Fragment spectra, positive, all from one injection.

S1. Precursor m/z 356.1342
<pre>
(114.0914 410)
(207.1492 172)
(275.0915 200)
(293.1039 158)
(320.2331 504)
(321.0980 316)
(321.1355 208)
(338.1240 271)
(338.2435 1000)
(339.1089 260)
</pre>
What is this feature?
Ion formula probably C16H22NO8+. tR 3.2 min.

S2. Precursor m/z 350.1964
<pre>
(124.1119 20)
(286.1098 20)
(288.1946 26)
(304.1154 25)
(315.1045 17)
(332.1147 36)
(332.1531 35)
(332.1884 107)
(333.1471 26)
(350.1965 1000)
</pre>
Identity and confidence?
Ion formula probably C19H28NO5+. A better scan would help confirm this. tR 3.1 min.

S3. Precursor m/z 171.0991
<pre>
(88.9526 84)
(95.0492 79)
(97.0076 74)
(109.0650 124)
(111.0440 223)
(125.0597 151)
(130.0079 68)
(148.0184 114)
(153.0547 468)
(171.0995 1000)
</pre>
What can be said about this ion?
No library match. No formula scored well. Low-mass fragments fit 125.0597 C7H9O2+, 111.0440 C6H7O2+, 95.0492 C6H7O+. tR 3.2 min.

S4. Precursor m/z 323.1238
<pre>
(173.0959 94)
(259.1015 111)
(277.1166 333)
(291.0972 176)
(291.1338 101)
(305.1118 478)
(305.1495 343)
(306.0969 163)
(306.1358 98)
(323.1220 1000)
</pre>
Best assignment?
Ion formula probably C15H19N2O6+. tR 3.1 min.
Fragment ions: 173.0959: C12H13O+; 291.0972: C14H15N2O5+; 306.0969: C15H16NO6+; 323.1220: precursor

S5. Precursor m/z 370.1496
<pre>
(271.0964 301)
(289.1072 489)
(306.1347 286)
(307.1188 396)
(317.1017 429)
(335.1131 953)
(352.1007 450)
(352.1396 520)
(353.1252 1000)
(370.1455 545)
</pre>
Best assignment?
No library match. No formula scored well. Mass differences fit H2O to 352.1396, H2O + NH3 to 335.1131, CH2O2 + H2O to 306.1347. tR 3.2 min.

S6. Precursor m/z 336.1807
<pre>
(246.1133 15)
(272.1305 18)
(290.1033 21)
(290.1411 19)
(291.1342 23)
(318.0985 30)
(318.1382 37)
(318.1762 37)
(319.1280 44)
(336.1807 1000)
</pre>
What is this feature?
Ion formula probably C18H26NO5+. tR 3.1 min.

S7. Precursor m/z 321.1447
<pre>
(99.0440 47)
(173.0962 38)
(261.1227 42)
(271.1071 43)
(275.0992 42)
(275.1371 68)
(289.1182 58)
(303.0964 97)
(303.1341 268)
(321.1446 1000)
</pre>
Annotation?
Ion formula C16H21N2O5+; adduct and structure open. A better scan would help confirm this. tR 3.1 min.
Candidates for C16H22N2O6 [M+H-H2O]+, with the chance of each: 0.16 Pyriferine b, C=C1CCC(OC)C(=O)C1=C(O)C1(C)NC(=O)CCC(N)C(=O)O1; 0.84 something else
Fragment ions: 99.0440: C5H7O2+; 173.0962: C12H13O+; 261.1227: C14H17N2O3+; 271.1071: C15H15N2O3+; 289.1182: C15H17N2O4+; 303.1341: C16H19N2O4+; 321.1446: precursor

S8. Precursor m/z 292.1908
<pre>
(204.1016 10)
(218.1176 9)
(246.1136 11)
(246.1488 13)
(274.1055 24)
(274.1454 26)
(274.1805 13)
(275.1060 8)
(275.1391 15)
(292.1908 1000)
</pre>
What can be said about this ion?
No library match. No formula scored well. Mass differences fit H2O to 274.1805, C2H6O to 246.1488. tR 3.2 min.

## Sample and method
Source given for the study: environmental samples
Mass spectrometer: Q Exactive
This injection: material: seawater dissolved organic matter extract; extract: PPL solid-phase extraction, methanol eluate
Data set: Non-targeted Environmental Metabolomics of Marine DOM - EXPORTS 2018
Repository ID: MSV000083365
